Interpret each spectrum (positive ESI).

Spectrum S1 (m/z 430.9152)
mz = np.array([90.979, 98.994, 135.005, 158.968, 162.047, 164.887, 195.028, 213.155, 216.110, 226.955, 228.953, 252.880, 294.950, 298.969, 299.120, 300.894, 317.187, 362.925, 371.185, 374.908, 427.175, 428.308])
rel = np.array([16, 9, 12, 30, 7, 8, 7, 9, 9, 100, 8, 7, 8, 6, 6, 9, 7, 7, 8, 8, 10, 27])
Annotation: Reads as inorganic or metal-containing ion. A better scan would help confirm this. It comes off at 871 s.

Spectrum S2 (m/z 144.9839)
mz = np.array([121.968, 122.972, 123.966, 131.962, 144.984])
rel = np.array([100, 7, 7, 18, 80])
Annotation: Tentative composition C5H2N2NaS+. A better scan would help confirm this. Much of the strong signal is not assigned to this ion. It comes off at 866 s.

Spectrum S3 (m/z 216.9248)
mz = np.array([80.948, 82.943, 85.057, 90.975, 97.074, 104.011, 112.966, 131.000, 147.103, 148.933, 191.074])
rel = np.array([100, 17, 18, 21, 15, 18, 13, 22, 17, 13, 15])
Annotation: Probably not a sample metabolite as such: salt cluster ion, C2O2ClF3Na3+. A better scan would help confirm this. It comes off at 869 s.

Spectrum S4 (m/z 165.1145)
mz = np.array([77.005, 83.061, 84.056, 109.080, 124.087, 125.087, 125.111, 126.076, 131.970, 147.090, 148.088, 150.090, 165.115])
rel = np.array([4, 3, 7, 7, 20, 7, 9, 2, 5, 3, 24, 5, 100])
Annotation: The ion is C8H13N4+. A better scan would help confirm this. It comes off at 876 s.
Fragment ions: m/z 83.061 C4H7N2+ (loss of C4H6N2) | m/z 84.056 C3H6N3+ (loss of C5H7N) | m/z 124.087 C6H10N3+ (loss of C2H3N) | m/z 148.088 C8H10N3+ (loss of NH3) | m/z 165.115 precursor

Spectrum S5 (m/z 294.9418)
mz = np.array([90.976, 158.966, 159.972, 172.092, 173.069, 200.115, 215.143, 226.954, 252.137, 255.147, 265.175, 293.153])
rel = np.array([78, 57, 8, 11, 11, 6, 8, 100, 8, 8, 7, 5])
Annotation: Probably not a sample metabolite as such: salt cluster ion, C4O4F6Na3+. It comes off at 867 s.

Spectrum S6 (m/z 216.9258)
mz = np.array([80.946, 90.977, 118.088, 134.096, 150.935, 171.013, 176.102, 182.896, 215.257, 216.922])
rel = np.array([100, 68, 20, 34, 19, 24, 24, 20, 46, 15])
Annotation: Probably not a sample metabolite as such: salt cluster ion, C2O2ClF3Na3+. A better scan would help confirm this. It comes off at 873 s.

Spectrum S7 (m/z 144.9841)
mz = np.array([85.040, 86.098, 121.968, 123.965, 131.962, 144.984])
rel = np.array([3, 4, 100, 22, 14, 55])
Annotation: Tentative composition C5H2N2NaS+. A better scan would help confirm this. Much of the strong signal is not assigned to this ion. It comes off at 867 s.

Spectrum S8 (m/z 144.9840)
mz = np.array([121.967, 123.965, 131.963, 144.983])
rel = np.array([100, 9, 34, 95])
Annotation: Tentative composition C5H2N2NaS+. Much of the strong signal is not assigned to this ion. It comes off at 868 s.

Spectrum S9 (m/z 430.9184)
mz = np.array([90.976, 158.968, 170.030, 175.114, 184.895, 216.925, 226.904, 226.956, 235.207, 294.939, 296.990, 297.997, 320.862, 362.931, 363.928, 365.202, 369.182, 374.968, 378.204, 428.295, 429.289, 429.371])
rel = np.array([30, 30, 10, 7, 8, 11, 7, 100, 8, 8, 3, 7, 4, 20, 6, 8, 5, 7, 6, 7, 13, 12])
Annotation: Reads as inorganic or metal-containing ion. It comes off at 872 s.

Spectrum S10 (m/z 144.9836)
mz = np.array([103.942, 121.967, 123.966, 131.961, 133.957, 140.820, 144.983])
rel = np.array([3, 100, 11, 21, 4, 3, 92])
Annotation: Tentative composition C5H2N2NaS+. A better scan would help confirm this. Much of the strong signal is not assigned to this ion. It comes off at 869 s.

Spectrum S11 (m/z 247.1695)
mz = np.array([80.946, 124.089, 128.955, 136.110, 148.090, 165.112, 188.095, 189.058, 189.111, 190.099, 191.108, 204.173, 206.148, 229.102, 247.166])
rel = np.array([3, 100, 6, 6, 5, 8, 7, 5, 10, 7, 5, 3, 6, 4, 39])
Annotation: Tentative composition C12H19N6+. A better scan would help confirm this. It comes off at 874 s.
Fragment ions: m/z 124.089 C6H10N3+ (loss of C6H9N3) | m/z 165.112 C8H13N4+ (loss of C4H6N2) | m/z 247.166 precursor

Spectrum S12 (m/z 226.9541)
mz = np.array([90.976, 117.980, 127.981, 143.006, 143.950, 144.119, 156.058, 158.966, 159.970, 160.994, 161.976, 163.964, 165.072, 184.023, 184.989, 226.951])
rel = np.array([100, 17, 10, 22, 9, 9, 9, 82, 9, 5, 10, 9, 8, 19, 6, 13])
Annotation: Probably not a sample metabolite as such: salt cluster ion, C3HO4F3Na3+. A better scan would help confirm this. It comes off at 869 s.

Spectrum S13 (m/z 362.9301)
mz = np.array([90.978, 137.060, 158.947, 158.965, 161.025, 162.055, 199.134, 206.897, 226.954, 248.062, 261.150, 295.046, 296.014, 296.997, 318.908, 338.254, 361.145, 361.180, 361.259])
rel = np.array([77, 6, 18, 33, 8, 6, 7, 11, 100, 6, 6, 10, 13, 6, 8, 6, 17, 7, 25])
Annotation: Reads as inorganic or metal-containing ion. A better scan would help confirm this. It comes off at 870 s.

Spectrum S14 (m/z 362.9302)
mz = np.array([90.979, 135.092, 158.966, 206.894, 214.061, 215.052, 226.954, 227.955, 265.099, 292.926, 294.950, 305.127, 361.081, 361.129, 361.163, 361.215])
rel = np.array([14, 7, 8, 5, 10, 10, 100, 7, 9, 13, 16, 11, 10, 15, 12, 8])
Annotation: Reads as inorganic or metal-containing ion. A better scan would help confirm this. It comes off at 853 s.

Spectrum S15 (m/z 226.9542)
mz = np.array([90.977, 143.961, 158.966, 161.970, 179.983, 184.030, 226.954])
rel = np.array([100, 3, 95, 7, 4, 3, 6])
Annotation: Reads as inorganic or metal-containing ion. It comes off at 872 s.

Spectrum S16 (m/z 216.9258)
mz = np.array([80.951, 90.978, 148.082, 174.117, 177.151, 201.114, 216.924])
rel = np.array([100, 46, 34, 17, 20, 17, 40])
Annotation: Probably not a sample metabolite as such: salt cluster ion, C2O2ClF3Na3+. It comes off at 870 s.

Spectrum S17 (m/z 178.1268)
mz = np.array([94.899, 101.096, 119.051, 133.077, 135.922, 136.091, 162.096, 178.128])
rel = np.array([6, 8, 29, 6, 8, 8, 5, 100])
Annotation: Ranked ion formulas (unconfirmed): C8H20NOS+, score 0.14. It comes off at 857 s.

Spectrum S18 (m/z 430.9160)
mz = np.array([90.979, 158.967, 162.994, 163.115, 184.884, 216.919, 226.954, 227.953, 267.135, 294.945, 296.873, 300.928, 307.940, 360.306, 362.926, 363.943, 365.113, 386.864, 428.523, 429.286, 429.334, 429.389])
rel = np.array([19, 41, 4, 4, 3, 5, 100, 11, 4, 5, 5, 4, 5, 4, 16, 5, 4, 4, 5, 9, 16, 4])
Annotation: Reads as inorganic or metal-containing ion. It comes off at 874 s.

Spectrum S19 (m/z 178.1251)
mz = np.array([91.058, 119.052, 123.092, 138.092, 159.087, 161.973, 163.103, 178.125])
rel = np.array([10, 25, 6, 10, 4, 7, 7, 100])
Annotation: Neutral losses: C3H9N to 119.052. It comes off at 874 s.

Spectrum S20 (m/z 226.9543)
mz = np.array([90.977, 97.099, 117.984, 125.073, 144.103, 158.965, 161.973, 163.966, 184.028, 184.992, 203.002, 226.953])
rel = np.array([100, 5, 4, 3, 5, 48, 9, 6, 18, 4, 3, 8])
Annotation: Probably not a sample metabolite as such: salt cluster ion, C3HO4F3Na3+. A better scan would help confirm this. It comes off at 870 s.

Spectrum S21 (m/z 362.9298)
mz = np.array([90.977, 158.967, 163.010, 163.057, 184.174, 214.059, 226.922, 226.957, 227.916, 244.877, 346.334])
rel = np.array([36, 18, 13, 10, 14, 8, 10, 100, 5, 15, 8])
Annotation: Reads as inorganic or metal-containing ion. A better scan would help confirm this. It comes off at 868 s.

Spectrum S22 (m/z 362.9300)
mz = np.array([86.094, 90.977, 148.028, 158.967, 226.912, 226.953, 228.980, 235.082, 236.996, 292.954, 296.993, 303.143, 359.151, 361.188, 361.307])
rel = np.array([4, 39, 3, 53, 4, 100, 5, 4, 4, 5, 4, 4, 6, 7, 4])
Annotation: Reads as inorganic or metal-containing ion. It comes off at 874 s.

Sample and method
Species: Mus musculus
Instrument: maXis
Preparation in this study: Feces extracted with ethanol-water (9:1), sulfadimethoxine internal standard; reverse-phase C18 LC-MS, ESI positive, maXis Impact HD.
Sample: time: 6 months; antibiotics: none; material: feces; genotype: Cd8a knockout; health: obese, CD8KO; method: reverse phase C18, ESI positive, maXis Impact HD; extract: ethanol-water (9:1); strain: C57Bl/6; treatment: normal chow diet
Dataset: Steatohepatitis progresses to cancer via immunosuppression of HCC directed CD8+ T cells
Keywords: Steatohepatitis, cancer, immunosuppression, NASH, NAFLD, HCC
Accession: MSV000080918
